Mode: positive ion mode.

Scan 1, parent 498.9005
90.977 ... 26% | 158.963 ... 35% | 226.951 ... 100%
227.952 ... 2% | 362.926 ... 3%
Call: Likely inorganic or metal-containing ion. Retention 1106 s.

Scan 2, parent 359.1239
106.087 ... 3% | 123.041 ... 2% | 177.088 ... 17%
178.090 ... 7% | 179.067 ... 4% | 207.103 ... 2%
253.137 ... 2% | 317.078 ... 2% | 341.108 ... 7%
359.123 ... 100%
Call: Precursor loses C3H6 to 317.078. Low-mass fragments fit 106.087 C4H12NO2+. Formula: undetermined. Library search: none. Retention 1168 s.

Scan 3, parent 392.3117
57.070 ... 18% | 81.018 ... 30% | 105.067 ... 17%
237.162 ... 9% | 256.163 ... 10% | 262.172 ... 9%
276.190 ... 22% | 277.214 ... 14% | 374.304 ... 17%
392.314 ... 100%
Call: Low-mass fragments fit 57.070 C4H9+. Formula candidates: C19H42N3O5+ 0.19. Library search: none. Retention 1174 s.

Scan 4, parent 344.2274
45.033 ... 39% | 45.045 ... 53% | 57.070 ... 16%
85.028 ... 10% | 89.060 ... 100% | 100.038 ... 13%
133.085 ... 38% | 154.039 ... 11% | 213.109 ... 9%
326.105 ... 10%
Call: Low-mass fragments fit 89.060 C4H9O2+, 85.028 C4H5O2+, 57.070 C4H9+, 45.033 C2H5O+. Formula: undetermined. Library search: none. Retention 1180 s.

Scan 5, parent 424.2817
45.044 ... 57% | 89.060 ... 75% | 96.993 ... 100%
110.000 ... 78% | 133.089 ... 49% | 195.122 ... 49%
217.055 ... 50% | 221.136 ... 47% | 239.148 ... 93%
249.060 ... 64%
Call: Low-mass fragments fit 89.060 C4H9O2+. Formula: undetermined. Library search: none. Retention 1223 s.

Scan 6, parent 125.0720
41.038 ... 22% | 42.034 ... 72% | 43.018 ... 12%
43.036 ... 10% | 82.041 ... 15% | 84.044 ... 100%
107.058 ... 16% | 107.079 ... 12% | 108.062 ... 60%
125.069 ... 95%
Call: Low-mass fragments fit 84.044 C4H6NO+, 43.018 C2H3O+, 42.034 C2H4N+, 41.038 C3H5+. Formula: undetermined. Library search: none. Retention 1229 s.

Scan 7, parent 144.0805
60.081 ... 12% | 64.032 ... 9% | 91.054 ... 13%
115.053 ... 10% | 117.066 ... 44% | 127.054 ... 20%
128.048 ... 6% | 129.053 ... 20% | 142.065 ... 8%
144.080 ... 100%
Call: The ion is C10H10N+. A better scan would help confirm this. Retention 1235 s.

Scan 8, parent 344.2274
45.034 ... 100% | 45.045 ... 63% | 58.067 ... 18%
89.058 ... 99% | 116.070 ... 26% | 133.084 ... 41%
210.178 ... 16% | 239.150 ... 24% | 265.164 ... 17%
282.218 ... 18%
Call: Low-mass fragments fit 116.070 C5H10NO2+, 89.058 C4H9O2+, 45.034 C2H5O+. Formula: undetermined. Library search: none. Retention 1299 s.

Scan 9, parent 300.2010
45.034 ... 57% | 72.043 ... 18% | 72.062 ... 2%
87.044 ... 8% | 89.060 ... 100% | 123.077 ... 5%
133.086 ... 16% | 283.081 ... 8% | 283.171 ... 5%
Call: [M+NH4]+ of C12H26O7, probably Hexaethylene glycol, OCCOCCOCCOCCOCCOCCO. Retention 1305 s.
Structure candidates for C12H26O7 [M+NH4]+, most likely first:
  Hexaethylene glycol, OCCOCCOCCOCCOCCOCCO (89%)
  not listed (11%)
Annotated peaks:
  m/z 133.086 C6H13O3+ (*CCOCCOCCO)
  m/z 89.060 C4H9O2+ (*CCOCCO)
  m/z 87.044 C4H7O2+
  m/z 45.034 C2H5O+

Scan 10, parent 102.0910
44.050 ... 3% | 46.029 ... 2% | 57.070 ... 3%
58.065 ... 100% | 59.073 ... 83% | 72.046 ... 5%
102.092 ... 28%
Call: [M]+ of C5H12NO; best candidate, uncertain: Glycine betaine aldehyde, C[N+](C)(C)CC=O. Retention 1389 s.
Structure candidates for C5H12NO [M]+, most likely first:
  Glycine betaine aldehyde, C[N+](C)(C)CC=O (51%)
  not listed (49%)
Annotated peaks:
  m/z 58.065 C3H8N+

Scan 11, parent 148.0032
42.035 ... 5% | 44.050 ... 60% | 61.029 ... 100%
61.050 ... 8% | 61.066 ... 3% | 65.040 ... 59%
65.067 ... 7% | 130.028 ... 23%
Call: Formula: undetermined. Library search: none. Retention 1468 s.

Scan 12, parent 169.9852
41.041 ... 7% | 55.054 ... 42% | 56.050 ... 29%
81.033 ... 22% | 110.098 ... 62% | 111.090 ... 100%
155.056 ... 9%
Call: Formula: undetermined. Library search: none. Retention 1479 s.

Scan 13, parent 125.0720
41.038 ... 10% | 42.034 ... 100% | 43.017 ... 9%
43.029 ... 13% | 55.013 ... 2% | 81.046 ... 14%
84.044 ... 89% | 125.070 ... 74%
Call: Low-mass fragments fit 81.046 C4H5N2+, 43.017 C2H3O+, 42.034 C2H4N+, 41.038 C3H5+. Formula: undetermined. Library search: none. Retention 1486 s.

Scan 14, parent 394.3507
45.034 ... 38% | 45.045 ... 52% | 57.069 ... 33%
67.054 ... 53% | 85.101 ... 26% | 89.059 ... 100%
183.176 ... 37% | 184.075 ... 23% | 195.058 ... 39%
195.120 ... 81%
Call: Tentative composition C21H48NO5+. This spectrum alone may not be enough to confirm it. Retention 1536 s.

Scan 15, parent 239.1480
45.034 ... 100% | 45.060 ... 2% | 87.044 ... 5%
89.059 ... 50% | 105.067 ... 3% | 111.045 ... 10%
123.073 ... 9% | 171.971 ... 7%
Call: [M+H]+ of C10H22O6; probably pentaethylene glycol, OCCOCCOCCOCCOCCO or a near isomer. Retention 1543 s.
Structure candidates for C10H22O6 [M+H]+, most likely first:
  pentaethylene glycol, OCCOCCOCCOCCOCCO (37%)
  not listed (63%)
Annotated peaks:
  m/z 111.045 C6H7O2+
  m/z 89.059 C4H9O2+
  m/z 87.044 C4H7O2+
  m/z 45.034 C2H5O+

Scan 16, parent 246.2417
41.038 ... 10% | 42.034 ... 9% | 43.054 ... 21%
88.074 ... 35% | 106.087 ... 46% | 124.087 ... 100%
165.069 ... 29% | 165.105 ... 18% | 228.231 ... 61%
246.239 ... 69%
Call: Precursor loses H2O to 228.231. Formula candidates: C14H32NO2+ 0.89. The first would be C14H31NO2 as [M+H]+. Under C14H32NO2+: main product ions: 228.231 C14H30NO+, 106.087 C4H12NO2+, 43.054 C3H7+, 42.034 C2H4N+, 41.038 C3H5+. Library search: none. Retention 1552 s.

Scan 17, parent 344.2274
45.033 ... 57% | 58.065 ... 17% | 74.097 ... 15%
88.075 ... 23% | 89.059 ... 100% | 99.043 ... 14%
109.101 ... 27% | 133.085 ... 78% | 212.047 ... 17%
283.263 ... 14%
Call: Tentative composition C14H34NO8+. Retention 1584 s.
Annotated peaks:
  m/z 133.085 C6H13O3+
  m/z 109.101 C8H13+
  m/z 99.043 C5H7O2+
  m/z 89.059 C4H9O2+
  m/z 45.033 C2H5O+

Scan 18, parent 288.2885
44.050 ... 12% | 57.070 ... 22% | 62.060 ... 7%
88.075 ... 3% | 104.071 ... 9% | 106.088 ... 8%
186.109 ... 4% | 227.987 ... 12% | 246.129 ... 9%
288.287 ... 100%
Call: Likely formula C17H37NO2 ([M+H]+, ion C17H38NO2+). Retention 1592 s.
Structure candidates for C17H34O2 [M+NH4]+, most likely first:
  Methyl hexadecanoate, CCCCCCCCCCCCCCCC(=O)OC (19%)
  FA 17:0, CCCCCCCCCCCCCCCCC(=O)O (8%)
  not listed (73%)
Annotated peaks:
  m/z 288.287 C17H38NO2+ (precursor)
  m/z 104.071 C4H10NO2+
  m/z 88.075 C4H10NO+
  m/z 62.060 C2H8NO+
  m/z 57.070 C4H9+
  m/z 44.050 C2H6N+

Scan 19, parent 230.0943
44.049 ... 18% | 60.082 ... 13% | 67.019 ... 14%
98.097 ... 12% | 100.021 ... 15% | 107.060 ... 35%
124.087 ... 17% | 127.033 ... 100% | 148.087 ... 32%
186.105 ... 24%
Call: Tentative composition C9H16N3O2S+. Retention 1592 s.
Annotated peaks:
  m/z 186.105 C8H16N3S+
  m/z 148.087 C8H10N3+
  m/z 127.033 C5H7N2S+
  m/z 124.087 C6H10N3+
  m/z 107.060 C6H7N2+
  m/z 100.021 C4H6NS+
  m/z 98.097 C6H12N+
  m/z 67.019 C4H3O+
  m/z 60.082 C3H10N+
  m/z 44.049 C2H6N+

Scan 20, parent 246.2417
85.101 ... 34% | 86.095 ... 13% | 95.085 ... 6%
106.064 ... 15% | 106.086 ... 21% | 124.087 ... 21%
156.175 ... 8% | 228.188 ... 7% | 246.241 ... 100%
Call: Tentative composition C14H32NO2+. Retention 1632 s.
Annotated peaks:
  m/z 246.241 C14H32NO2+ (precursor)
  m/z 156.175 C10H22N+
  m/z 106.086 C4H12NO2+
  m/z 95.085 C7H11+
  m/z 86.095 C5H12N+
  m/z 85.101 C6H13+

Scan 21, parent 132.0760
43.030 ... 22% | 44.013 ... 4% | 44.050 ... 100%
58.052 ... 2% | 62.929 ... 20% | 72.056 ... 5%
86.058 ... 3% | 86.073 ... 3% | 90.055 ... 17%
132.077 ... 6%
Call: [M+H]+ of C4H9N3O2, probably Creatine, CN(CC(=O)O)C(=N)N. Likely class: Carboxylic acids and derivatives. Retention 1720 s.
Structure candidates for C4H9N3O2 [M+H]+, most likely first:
  Creatine, CN(CC(=O)O)C(=N)N (89%)
  not listed (11%)
Annotated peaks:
  m/z 132.077 C4H10N3O2+ (precursor)
  m/z 90.055 C3H8NO2+
  m/z 44.050 C2H6N+

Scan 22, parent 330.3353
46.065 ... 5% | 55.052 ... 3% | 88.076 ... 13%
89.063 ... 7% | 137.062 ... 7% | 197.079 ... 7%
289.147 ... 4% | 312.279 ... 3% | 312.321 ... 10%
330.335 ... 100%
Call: The ion is C20H44NO2+. Retention 1750 s.

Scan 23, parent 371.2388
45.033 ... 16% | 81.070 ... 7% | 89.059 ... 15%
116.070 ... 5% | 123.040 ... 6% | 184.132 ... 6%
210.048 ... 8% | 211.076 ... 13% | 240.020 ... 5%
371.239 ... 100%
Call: Low-mass fragments fit 116.070 C5H10NO2+, 89.059 C4H9O2+, 81.070 C6H9+, 45.033 C2H5O+. Formula: undetermined. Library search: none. Retention 1773 s.

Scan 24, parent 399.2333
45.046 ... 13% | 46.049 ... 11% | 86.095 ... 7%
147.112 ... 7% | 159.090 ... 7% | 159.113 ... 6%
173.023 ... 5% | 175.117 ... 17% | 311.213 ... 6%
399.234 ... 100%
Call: Tentative composition C17H31N6O5+. A better scan would help confirm this. Retention 1777 s.
Annotated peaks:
  m/z 399.234 C17H31N6O5+ (precursor)
  m/z 159.113 C7H15N2O2+
  m/z 159.090 C10H11N2+
  m/z 147.112 C6H15N2O2+

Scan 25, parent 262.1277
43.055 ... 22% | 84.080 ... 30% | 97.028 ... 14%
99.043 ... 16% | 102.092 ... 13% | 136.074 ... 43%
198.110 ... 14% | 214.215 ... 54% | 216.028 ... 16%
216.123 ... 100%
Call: Likely formula C11H19NO6 ([M+H]+, ion C11H20NO6+). Retention 1784 s.
Annotated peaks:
  m/z 216.123 C10H18NO4+
  m/z 102.092 C5H12NO+
  m/z 99.043 C5H7O2+
  m/z 97.028 C5H5O2+
  m/z 84.080 C5H10N+
  m/z 43.055 C3H7+

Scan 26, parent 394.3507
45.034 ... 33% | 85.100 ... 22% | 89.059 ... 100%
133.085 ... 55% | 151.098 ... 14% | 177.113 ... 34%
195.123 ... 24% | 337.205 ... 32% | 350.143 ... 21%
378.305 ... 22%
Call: Tentative composition C21H48NO5+. This spectrum alone may not be enough to confirm it. Retention 1785 s.
Structure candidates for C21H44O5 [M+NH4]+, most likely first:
  2-[2-[2-(2-tridecoxyethoxy)ethoxy]ethoxy]ethanol, CCCCCCCCCCCCCOCCOCCOCCOCCO (10%)
  not listed (90%)
Annotated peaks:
  m/z 195.123 C8H19O5+
  m/z 85.100 C6H13+
  m/z 45.034 C2H5O+

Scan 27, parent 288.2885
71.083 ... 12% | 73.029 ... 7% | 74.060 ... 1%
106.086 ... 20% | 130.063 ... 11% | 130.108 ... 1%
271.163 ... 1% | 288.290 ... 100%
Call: The ion is C17H38NO2+. Retention 1856 s.
Structure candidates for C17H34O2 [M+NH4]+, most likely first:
  Methyl hexadecanoate, CCCCCCCCCCCCCCCC(=O)OC (30%)
  FA 17:0, CCCCCCCCCCCCCCCCC(=O)O (11%)
  not listed (59%)
Annotated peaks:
  m/z 288.290 C17H38NO2+ (precursor)
  m/z 106.086 C4H12NO2+
  m/z 74.060 C3H8NO+
  m/z 73.029 C3H5O2+

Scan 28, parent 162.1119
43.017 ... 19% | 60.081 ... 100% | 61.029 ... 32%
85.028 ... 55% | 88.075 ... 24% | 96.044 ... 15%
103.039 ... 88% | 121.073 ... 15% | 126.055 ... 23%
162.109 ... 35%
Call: [M]+ of C7H16NO3, probably Carnitine, C[N+](C)(C)CC(O)CC(=O)O. Retention 1867 s.
Structure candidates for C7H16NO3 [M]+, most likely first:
  Carnitine, C[N+](C)(C)CC(O)CC(=O)O (88%)
  not listed (12%)
Annotated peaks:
  m/z 103.039 C4H7O3+ (*CC(O)CC(=O)O)
  m/z 96.044 C5H6NO+
  m/z 88.075 C4H10NO+
  m/z 85.028 C4H5O2+ acylcarnitine marker
  m/z 61.029 C2H5O2+
  m/z 60.081 C3H10N+ protonated trimethylamine
  m/z 43.017 C2H3O+

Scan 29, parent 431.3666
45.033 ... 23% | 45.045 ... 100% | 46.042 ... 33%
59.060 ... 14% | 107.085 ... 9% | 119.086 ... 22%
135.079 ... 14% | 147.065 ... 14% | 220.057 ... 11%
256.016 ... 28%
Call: Low-mass fragments fit 119.086 C9H11+, 107.085 C8H11+, 59.060 C2H7N2+, 45.033 C2H5O+. Formula: undetermined. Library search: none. Retention 1899 s.

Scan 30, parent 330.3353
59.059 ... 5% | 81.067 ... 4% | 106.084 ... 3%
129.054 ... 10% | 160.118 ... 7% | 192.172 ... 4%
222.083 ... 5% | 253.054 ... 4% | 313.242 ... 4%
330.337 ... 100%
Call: Tentative composition C20H44NO2+. A better scan would help confirm this. Retention 1914 s.

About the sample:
Organism: Homo sapiens
MS platform: 6545 Q-TOF LC/MS
Dose: 5 uL injection
Project: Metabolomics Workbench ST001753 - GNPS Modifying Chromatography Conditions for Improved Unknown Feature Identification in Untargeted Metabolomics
